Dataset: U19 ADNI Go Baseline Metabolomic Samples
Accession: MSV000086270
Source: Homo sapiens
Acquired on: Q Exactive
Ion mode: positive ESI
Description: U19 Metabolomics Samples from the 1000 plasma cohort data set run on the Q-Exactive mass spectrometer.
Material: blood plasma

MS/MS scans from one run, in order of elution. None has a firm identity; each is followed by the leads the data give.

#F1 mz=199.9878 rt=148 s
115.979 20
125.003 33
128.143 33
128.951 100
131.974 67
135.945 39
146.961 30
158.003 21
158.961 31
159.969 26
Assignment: Likely inorganic or metal-containing ion. Estimated probability 0.80.

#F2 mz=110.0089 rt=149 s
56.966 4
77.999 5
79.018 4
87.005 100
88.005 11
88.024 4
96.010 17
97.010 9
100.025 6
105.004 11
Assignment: Reads as magnesium adduct ion (MgC3H4NO2+). Estimated probability 0.94.

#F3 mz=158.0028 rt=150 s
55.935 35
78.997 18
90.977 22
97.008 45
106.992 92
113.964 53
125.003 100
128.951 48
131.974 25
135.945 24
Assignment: Unknown.

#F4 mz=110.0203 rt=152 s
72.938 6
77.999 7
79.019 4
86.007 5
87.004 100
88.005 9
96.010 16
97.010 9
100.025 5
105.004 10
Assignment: Reads as magnesium adduct ion (MgC2H4N3O+). Estimated probability 0.91.

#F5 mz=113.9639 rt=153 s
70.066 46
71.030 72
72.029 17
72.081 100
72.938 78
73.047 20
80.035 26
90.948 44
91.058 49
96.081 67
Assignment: No annotation.

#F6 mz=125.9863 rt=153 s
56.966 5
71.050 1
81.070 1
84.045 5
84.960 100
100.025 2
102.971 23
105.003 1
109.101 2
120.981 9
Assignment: Reads as calcium adduct ion (CaC3H4NO2+). Estimated probability 0.65.

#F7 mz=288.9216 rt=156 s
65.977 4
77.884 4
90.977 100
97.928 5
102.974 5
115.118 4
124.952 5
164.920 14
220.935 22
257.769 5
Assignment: Likely inorganic or metal-containing ion. Estimated probability 0.80.

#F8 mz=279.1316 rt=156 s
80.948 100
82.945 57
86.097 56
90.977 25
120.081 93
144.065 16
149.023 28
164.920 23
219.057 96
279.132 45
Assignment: Best ion formula, uncertain: C12H20N2NaO4+. Another ion of the same compound would help confirm this.

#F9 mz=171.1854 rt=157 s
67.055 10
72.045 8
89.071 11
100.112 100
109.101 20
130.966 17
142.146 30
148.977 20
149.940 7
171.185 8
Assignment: C10H23N2+; most likely C10H22N2 as [M+H]+. No structure assigned. Estimated probability 0.85.
Fragment ions: 67.055 = C5H7+; 100.112 = C6H14N+; 171.185 = C10H23N2+ (precursor)

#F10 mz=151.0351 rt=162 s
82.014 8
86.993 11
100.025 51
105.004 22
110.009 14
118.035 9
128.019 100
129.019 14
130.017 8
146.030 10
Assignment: Reads as magnesium adduct ion (MgC5H7N2O2+). Estimated probability 0.79.

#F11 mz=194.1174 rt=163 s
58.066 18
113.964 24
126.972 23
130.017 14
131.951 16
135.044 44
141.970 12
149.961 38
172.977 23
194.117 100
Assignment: Ion formula C11H16NO2+; adduct and structure open. This scan alone may not settle the call. Some main peaks are unassigned, so the spectrum may be mixed.

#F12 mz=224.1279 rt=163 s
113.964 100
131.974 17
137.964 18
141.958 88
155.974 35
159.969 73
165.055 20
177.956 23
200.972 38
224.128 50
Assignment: Best ion formula, uncertain: C12H18NO3+. This spectrum alone may not be enough to confirm it. Some main peaks are unassigned, so the spectrum may be mixed.

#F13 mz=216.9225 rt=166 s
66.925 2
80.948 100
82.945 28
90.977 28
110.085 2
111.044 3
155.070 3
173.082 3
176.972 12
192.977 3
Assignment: Reads as salt cluster ion (C2O2ClF3Na3+). Estimated probability 0.97.

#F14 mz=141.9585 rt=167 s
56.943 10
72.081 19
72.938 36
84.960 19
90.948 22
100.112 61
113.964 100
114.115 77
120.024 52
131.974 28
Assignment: Likely inorganic or metal-containing ion. Estimated probability 0.80.

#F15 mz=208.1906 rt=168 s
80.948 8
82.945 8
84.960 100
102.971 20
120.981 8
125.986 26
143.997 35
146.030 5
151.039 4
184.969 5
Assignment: Best ion formula, uncertain: C10H26NO3+. Another ion of the same compound would help confirm this. Some main peaks are unassigned, so the spectrum may be mixed.

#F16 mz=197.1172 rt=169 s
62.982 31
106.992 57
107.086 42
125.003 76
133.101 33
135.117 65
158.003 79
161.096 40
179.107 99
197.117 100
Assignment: [M+H]+ of C11H16O3, probably Loliolide, CC1(C)CC(O)CC2(C)OC(=O)C=C12.

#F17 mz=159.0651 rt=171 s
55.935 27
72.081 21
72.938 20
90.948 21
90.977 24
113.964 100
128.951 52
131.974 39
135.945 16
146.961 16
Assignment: Best ion formula, uncertain: C7H11O4+. Possibly formed in the source. Some main peaks are unassigned, so the spectrum may be mixed.

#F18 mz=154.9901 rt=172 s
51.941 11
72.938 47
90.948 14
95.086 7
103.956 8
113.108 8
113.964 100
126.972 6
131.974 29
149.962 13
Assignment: Likely inorganic or metal-containing ion. Estimated probability 0.80.

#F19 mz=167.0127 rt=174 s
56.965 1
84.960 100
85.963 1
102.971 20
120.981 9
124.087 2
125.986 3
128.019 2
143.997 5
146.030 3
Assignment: Likely inorganic or metal-containing ion. Estimated probability 0.80.

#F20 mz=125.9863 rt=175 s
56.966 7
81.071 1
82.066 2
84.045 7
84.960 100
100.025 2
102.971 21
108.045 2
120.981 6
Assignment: Reads as calcium adduct ion (CaC3H4NO2+). Estimated probability 0.65.

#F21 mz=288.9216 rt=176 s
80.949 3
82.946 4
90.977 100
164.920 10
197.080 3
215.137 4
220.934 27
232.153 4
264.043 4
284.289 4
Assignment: Likely inorganic or metal-containing ion. Estimated probability 0.80.

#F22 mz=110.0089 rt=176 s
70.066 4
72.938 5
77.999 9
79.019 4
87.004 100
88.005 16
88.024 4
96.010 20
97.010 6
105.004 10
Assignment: Reads as magnesium adduct ion (MgC3H4NO2+). Estimated probability 0.94.

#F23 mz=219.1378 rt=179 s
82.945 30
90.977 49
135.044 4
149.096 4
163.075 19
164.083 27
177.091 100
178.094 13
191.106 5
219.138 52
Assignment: C14H19O2+; most likely C14H18O2 as [M+H]+. No structure assigned. Estimated probability 0.74.
Ranked candidates for C14H18O2 [M+H]+: 2,2,7,7-tetramethyl-3,6-dihydrofuro[3,2-g][1]benzofuran, CC1(C)Cc2ccc3c(c2O1)OC(C)(C)C3 37%; 2,2-dimethyl-7-(2-methylprop-2-enoxy)-3H-1-benzofuran, C=C(C)COc1cccc2c1OC(C)(C)C2 16%; 3,8-dimethyl-2,3,4,7,8,9-hexahydropyrano[2,3-g]chromene, CC1COc2cc3c(cc2C1)OCC(C)C3 6%; something else 41%
Fragment ions: 163.075 = C10H11O2+; 164.083 = C10H12O2+•; 177.091 = C11H13O2+; 191.106 = C12H15O2+; 219.138 = C14H19O2+ (precursor)

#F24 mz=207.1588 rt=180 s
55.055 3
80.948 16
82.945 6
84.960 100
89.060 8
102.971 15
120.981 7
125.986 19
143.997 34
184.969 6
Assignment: Best ion formula, uncertain: C10H23O4+. This spectrum alone may not be enough to confirm it. Some main peaks are unassigned, so the spectrum may be mixed.

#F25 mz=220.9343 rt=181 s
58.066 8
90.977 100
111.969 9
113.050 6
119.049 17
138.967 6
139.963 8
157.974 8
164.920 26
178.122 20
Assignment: Likely inorganic or metal-containing ion. Estimated probability 0.80.

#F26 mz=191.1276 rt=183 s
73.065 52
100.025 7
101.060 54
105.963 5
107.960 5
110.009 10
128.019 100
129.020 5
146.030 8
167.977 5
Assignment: C9H19O4+; most likely C9H18O4 as [M+H]+. No structure assigned. Estimated probability 0.95.
Ranked candidates for C9H18O4 [M+H]+: 1-(1-methoxypropan-2-yloxy)propan-2-yl acetate, COCC(C)OCC(C)OC(C)=O 35%; something else 65%
Fragment ions: 73.065 = C4H9O+; 101.060 = C5H9O2+

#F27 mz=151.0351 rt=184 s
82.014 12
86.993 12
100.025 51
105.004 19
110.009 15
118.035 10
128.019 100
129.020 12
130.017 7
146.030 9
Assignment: Reads as magnesium adduct ion (MgC5H7N2O2+). Estimated probability 0.79.

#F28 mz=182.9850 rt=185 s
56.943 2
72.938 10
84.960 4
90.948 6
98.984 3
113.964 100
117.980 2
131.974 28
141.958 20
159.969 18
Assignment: Likely inorganic or metal-containing ion. Estimated probability 0.80.

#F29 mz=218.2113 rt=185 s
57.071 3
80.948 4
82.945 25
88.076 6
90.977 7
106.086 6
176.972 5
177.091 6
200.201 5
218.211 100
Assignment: Ion formula C12H28NO2+; adduct and structure open.

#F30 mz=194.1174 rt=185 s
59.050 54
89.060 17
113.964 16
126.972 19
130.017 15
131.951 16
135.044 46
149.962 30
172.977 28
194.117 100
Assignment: Ion formula C11H16NO2+; adduct and structure open. This scan alone may not settle the call.

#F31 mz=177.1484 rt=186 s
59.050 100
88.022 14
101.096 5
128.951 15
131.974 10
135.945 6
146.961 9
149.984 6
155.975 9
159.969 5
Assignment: Best ion formula, uncertain: C9H21O3+. Class: Organooxygen compounds. Estimated probability 0.85.
Fragment ions: 59.050 = C3H7O+; 101.096 = C6H13O+

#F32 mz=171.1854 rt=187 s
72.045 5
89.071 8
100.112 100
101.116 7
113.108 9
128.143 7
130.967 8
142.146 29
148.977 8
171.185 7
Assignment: C10H23N2+; most likely C10H22N2 as [M+H]+. No structure assigned. Estimated probability 0.89.
Ranked candidates for C10H22N2 [M+H]+: N,N,N',N'-tetraethylethene-1,2-diamine, CCN(C=CN(CC)CC)CC 17%; something else 83%
Fragment ions: 100.112 = C6H14N+; 113.108 = C6H13N2+; 128.143 = C8H18N+; 171.185 = C10H23N2+ (precursor)

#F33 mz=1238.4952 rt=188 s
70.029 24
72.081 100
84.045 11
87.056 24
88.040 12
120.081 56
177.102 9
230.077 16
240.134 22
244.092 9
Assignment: Fragments with one fitting formula: 120.081 C8H10N+, 88.040 C3H6NO2+, 87.056 C3H7N2O+, 84.045 C4H6NO+.

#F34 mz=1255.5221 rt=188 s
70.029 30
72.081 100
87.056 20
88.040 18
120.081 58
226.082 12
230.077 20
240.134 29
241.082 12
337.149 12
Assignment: Fragments with one fitting formula: 120.081 C8H10N+, 88.040 C3H6NO2+, 87.056 C3H7N2O+.
